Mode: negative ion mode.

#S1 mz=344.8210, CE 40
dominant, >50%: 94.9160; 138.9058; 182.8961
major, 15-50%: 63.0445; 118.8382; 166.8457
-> Likely inorganic or metal-containing ion. Estimated probability 0.80. It comes off at 111 s.

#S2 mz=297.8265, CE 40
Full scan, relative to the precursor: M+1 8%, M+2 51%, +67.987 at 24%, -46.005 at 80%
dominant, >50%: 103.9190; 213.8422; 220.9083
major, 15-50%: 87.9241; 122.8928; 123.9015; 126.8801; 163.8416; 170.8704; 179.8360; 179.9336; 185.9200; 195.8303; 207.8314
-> Likely inorganic or metal-containing ion. Estimated probability 0.80. It comes off at 101 s.

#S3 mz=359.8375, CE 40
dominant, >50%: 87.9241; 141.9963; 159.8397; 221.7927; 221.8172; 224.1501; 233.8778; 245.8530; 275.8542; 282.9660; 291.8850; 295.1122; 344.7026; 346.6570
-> Likely inorganic or metal-containing ion. Estimated probability 0.65. The spectrum may be mixed. It comes off at 109 s.

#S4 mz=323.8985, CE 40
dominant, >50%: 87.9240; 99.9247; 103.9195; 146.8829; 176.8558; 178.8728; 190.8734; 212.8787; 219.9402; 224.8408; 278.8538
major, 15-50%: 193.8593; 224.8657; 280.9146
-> Likely inorganic or metal-containing ion. Estimated probability 0.65. It comes off at 107 s.

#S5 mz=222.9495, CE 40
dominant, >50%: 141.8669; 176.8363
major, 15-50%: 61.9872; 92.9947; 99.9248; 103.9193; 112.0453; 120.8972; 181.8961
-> Likely inorganic or metal-containing ion. Estimated probability 0.65. The spectrum may be mixed. It comes off at 97 s.

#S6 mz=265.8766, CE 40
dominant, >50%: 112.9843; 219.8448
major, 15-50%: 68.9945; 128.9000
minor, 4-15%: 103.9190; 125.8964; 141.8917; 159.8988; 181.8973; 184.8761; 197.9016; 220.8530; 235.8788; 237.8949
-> Likely inorganic or metal-containing ion. Estimated probability 0.65. The spectrum may be mixed. It comes off at 109 s.

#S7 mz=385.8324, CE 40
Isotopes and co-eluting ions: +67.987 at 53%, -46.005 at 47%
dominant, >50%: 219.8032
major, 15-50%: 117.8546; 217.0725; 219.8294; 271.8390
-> Likely inorganic or metal-containing ion. Estimated probability 0.65. It comes off at 112 s.

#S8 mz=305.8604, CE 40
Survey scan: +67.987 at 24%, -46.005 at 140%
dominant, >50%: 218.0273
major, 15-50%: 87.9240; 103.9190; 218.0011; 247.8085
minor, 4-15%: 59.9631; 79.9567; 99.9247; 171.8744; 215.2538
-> Likely inorganic or metal-containing ion. Estimated probability 0.65. It comes off at 111 s.

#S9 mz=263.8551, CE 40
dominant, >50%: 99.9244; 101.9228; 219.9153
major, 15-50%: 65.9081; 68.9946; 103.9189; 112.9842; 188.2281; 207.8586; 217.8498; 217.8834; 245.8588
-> Likely inorganic or metal-containing ion. Estimated probability 0.65. The spectrum may be mixed. It comes off at 105 s.

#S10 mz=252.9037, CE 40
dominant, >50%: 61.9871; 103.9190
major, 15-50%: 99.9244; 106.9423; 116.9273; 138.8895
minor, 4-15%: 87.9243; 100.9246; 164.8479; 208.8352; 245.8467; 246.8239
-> Likely inorganic or metal-containing ion. Estimated probability 0.80. The spectrum may be mixed. It comes off at 96 s.

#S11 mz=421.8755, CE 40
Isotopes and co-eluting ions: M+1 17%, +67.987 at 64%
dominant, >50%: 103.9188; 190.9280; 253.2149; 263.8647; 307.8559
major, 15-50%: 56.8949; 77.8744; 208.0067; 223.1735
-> Likely inorganic or metal-containing ion. Estimated probability 0.65. It comes off at 98 s.

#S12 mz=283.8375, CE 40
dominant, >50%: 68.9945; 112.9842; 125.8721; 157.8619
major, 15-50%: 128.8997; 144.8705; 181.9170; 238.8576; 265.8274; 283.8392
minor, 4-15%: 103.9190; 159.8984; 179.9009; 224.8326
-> Likely inorganic or metal-containing ion. Estimated probability 0.80. The spectrum may be mixed. It comes off at 105 s.

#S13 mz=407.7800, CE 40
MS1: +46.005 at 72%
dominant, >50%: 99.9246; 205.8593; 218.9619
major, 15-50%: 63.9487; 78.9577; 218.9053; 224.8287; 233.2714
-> Likely inorganic or metal-containing ion. Estimated probability 0.65. It comes off at 90 s.

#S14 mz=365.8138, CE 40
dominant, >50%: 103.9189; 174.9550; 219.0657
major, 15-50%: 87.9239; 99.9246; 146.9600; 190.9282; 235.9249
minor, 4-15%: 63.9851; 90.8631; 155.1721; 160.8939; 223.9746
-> Likely inorganic or metal-containing ion. Estimated probability 0.65. The spectrum may be mixed. It comes off at 95 s.

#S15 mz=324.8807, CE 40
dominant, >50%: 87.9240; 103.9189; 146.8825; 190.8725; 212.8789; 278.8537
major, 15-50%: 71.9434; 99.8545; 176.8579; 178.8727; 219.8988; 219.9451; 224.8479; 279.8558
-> Likely inorganic or metal-containing ion. Estimated probability 0.65. The spectrum may be mixed. It comes off at 112 s.

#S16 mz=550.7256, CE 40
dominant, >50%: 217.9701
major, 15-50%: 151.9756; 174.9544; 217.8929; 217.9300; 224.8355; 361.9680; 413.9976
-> Likely inorganic or metal-containing ion. Estimated probability 0.65. It comes off at 110 s.

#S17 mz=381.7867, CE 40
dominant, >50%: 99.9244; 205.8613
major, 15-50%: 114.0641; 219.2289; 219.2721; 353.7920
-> Likely inorganic or metal-containing ion. Estimated probability 0.80. It comes off at 96 s.

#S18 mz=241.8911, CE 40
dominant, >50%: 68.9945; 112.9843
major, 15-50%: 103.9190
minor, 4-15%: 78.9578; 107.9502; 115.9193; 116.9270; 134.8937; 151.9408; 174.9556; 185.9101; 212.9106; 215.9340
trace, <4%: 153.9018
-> Likely inorganic or metal-containing ion. Estimated probability 0.80. The spectrum may be mixed. It comes off at 105 s.

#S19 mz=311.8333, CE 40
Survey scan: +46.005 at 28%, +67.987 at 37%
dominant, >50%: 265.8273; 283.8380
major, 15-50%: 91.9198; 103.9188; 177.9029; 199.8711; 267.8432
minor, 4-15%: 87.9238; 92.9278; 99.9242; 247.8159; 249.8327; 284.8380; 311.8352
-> Likely inorganic or metal-containing ion. Estimated probability 0.80. It comes off at 93 s.

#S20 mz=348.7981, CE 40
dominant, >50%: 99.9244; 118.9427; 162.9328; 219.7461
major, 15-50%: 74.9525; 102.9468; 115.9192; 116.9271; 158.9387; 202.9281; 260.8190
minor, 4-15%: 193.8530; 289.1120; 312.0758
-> Likely inorganic or metal-containing ion. Estimated probability 0.80. The spectrum may be mixed. It comes off at 103 s.

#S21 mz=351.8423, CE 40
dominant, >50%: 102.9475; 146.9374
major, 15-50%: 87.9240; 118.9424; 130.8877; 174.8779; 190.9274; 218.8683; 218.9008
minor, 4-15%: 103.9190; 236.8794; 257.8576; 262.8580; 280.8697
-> Likely inorganic or metal-containing ion. Estimated probability 0.80. It comes off at 112 s.

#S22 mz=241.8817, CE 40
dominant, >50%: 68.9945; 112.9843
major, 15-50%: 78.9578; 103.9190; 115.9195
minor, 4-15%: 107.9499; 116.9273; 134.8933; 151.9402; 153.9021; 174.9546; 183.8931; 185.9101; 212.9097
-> Likely inorganic or metal-containing ion. Estimated probability 0.80. The spectrum may be mixed. It comes off at 112 s.

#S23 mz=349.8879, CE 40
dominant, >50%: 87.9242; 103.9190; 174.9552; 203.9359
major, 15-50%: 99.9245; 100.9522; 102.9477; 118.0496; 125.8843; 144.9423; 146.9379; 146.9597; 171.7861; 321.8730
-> Likely inorganic or metal-containing ion. Estimated probability 0.80. The spectrum may be mixed. It comes off at 90 s.

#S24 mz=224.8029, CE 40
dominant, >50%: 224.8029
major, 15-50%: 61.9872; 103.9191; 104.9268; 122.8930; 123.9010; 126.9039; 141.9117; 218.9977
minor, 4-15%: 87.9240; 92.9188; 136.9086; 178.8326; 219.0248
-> Likely inorganic or metal-containing ion. Estimated probability 0.80. The spectrum may be mixed. It comes off at 99 s.

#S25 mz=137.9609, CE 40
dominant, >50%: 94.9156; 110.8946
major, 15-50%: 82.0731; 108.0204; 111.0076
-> Likely inorganic or metal-containing ion. Estimated probability 0.80. The spectrum may be mixed. It comes off at 92 s.

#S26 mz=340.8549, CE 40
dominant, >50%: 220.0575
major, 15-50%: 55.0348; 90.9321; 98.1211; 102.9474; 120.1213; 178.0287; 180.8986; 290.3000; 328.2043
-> Likely inorganic or metal-containing ion. A better scan would help confirm this. Estimated probability 0.78. The spectrum may be mixed. It comes off at 109 s.

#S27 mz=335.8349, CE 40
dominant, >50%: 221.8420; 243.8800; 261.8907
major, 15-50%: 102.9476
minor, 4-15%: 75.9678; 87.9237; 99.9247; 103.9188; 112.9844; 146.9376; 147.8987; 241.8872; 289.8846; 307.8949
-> Likely inorganic or metal-containing ion. Estimated probability 0.80. The spectrum may be mixed. It comes off at 108 s.

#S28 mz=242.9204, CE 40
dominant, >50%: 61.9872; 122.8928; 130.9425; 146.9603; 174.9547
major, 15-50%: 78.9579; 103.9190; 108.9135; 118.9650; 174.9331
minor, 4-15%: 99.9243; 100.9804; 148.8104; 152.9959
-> Likely inorganic or metal-containing ion. Estimated probability 0.80. The spectrum may be mixed. It comes off at 90 s.

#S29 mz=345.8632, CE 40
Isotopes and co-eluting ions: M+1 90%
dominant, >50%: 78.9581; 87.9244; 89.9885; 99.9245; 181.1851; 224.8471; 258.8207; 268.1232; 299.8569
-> Likely inorganic or metal-containing ion. Estimated probability 0.65. It comes off at 110 s.

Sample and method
Source: Edwardsiella tarda
Acquired on: Agilent 6470A
Treatment: exogenous L-arginine
Material: Bacterial cells
Time: 5 h
Medium: M9 minimal medium
Strain: ATCC 15947
Sample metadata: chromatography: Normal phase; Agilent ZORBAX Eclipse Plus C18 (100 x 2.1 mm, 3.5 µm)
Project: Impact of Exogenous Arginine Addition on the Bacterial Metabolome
